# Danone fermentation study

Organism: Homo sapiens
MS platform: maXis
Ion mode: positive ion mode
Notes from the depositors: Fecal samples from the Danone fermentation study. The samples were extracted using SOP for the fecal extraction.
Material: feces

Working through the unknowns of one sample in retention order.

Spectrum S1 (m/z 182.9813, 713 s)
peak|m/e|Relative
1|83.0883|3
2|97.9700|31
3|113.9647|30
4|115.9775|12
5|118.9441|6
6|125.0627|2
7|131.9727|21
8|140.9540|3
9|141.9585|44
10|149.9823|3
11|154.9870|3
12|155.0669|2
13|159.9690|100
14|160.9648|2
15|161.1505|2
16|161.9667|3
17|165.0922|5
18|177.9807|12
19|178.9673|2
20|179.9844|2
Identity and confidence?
Likely inorganic or metal-containing ion. Estimated probability 0.80.

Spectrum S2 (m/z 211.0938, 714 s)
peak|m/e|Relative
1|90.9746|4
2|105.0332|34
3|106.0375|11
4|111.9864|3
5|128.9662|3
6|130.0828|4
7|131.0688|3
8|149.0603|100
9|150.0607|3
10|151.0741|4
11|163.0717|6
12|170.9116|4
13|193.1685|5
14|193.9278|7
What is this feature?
Tentative composition C9H16NaO4+. A better scan would help confirm this.

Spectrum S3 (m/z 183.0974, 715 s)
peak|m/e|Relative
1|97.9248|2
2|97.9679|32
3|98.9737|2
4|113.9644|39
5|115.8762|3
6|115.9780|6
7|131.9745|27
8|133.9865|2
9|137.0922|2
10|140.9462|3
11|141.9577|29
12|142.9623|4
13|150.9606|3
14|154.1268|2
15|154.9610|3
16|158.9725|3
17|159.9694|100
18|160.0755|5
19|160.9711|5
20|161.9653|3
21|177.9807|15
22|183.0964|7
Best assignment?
Likely inorganic or metal-containing ion. Estimated probability 0.80.

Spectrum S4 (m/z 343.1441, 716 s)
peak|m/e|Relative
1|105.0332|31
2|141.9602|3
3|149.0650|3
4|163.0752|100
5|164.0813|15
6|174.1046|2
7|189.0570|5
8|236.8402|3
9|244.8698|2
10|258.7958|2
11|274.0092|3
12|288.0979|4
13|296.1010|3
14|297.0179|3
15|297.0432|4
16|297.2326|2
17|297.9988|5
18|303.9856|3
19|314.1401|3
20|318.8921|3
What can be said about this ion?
Tentative composition C19H20FN2O3+. Another ion of the same compound would help confirm this. Estimated probability 0.58.
Peaks: 163.0752 C10H11O2+; 105.0332 C7H5O+

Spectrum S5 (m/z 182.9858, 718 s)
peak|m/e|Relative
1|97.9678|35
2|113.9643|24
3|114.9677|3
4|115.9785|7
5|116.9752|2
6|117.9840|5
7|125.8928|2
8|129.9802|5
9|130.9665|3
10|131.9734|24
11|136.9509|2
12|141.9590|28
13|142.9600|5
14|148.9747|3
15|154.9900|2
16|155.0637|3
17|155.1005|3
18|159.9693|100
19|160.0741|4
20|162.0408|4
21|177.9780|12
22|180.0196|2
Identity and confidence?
Likely inorganic or metal-containing ion. Estimated probability 0.80.

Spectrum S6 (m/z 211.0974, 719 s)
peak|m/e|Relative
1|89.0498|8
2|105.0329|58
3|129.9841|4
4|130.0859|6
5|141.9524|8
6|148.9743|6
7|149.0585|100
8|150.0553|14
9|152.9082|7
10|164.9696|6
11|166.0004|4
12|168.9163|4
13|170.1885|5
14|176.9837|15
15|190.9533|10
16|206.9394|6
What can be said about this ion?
Likely 2-(2-Hydroxyethoxy)ethyl benzoate, O=C(OCCOCCO)c1ccccc1 (C11H14O4, [M+H]+). A better scan would help confirm this. Estimated probability 0.75.
Peaks: 149.0585 C9H9O2+ (*CCOC(=O)c1ccccc1); 105.0329 C7H5O+ benzoyl
Structure candidates for C11H14O4 [M+H]+, most likely first: 2-(2-Hydroxyethoxy)ethyl benzoate, O=C(OCCOCCO)c1ccccc1 0.75; none of these 0.25

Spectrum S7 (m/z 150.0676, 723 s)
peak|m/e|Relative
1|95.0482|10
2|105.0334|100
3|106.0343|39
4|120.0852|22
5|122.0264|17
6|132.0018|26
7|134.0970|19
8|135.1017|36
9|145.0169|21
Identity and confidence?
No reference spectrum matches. No confident formula.

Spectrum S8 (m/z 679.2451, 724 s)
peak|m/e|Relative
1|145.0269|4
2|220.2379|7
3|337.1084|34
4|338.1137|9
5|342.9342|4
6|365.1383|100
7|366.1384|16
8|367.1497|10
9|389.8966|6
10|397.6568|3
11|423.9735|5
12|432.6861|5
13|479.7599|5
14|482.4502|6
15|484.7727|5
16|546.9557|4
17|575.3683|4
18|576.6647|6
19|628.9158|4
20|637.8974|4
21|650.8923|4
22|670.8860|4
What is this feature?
Tentative composition C35H35N8O5S+. A better scan would help confirm this. Estimated probability 0.72.
Structure candidates for C35H34N8O5S [M+H]+, most likely first: [C-]#[N+]C(=Cc1cc2c(s1)-c1ccc(N(C)CCOC(=O)NCc3ccc(COc4nc(N)nc5nc[nH]c45)cc3)cc1C2(C)C)C(=O)OC 0.14; COC(=O)C(C#N)=Cc1cc2c(s1)-c1ccc(N(C)CCOC(=O)NCc3ccc(COc4nc(N)nc5nc[nH]c45)cc3)cc1C2(C)C 0.08; none of these 0.78

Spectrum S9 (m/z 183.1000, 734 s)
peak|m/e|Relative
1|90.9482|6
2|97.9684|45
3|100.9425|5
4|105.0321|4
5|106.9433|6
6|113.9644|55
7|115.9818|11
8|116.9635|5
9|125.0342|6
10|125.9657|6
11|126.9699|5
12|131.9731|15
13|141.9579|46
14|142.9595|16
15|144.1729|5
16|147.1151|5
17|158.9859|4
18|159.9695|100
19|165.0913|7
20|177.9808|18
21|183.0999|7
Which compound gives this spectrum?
Likely inorganic or metal-containing ion. Estimated probability 0.80.

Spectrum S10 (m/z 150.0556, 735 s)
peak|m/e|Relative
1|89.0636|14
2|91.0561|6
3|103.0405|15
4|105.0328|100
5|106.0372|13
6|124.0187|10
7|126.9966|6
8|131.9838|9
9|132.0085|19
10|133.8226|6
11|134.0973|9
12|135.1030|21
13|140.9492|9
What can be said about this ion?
Tentative composition C8H8NO2+. A better scan would help confirm this. Estimated probability 0.88.
Peaks: 105.0328 C7H5O+

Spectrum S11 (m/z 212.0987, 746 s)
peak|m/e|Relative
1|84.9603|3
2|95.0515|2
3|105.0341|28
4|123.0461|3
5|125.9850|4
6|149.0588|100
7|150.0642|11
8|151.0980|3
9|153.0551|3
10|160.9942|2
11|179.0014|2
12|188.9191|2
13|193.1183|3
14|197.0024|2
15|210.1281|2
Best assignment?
Likely 2-(2-Hydroxyethoxy)ethyl benzoate, O=C(OCCOCCO)c1ccccc1 (C11H14O4, [M+H]+). Likely class: Benzene and substituted derivatives. What was isolated is the M+1 isotope of that ion. Estimated probability 0.73.

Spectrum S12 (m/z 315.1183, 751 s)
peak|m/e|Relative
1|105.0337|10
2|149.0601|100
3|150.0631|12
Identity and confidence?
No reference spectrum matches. Candidate ion formulas, none certain: C13H19N2O7+ 0.36.

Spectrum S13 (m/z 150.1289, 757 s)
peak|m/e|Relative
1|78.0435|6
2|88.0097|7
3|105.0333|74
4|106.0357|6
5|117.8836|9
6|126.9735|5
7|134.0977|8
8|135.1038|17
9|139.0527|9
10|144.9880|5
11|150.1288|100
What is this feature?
Tentative composition C10H16N+.

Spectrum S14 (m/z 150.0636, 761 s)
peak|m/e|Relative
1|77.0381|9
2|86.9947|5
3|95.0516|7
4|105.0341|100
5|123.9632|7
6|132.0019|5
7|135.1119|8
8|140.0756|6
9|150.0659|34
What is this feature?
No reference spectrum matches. No confident formula.

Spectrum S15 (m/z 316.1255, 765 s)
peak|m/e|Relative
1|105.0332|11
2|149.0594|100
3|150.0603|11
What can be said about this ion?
Likely Diethylene glycol dibenzoate, O=C(OCCOCCOC(=O)c1ccccc1)c1ccccc1 (C18H18O5, [M+H]+). What was isolated is the M+1 isotope of that ion. Estimated probability 0.70.

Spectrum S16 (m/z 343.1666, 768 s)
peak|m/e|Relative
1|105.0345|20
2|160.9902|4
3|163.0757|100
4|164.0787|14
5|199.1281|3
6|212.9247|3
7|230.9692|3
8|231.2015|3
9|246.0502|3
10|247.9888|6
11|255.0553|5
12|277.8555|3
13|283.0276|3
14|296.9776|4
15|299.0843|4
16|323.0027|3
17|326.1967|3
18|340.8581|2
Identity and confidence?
C19H23N2O4+; most likely C19H22N2O4 as [M+H]+. No structure assigned. A better scan would help confirm this. Estimated probability 0.77.
Peaks: 163.0757 C10H11O2+

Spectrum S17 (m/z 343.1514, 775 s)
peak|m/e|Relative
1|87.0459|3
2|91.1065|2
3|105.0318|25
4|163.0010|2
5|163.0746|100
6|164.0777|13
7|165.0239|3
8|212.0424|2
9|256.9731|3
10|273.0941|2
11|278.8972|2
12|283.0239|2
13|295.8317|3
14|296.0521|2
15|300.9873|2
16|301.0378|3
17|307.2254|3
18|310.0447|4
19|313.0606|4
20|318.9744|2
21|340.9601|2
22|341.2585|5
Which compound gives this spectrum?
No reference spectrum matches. No confident formula.

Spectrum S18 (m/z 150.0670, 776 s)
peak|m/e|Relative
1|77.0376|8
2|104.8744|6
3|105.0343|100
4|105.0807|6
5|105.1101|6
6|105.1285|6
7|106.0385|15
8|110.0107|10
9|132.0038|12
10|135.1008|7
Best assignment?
Tentative composition C7H8N3O+. A better scan would help confirm this.

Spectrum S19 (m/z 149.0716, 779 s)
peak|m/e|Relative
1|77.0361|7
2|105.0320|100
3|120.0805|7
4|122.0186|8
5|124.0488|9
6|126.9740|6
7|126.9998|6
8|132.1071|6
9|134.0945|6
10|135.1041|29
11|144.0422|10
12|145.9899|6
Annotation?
Tentative composition C8H9N2O+. A better scan would help confirm this.
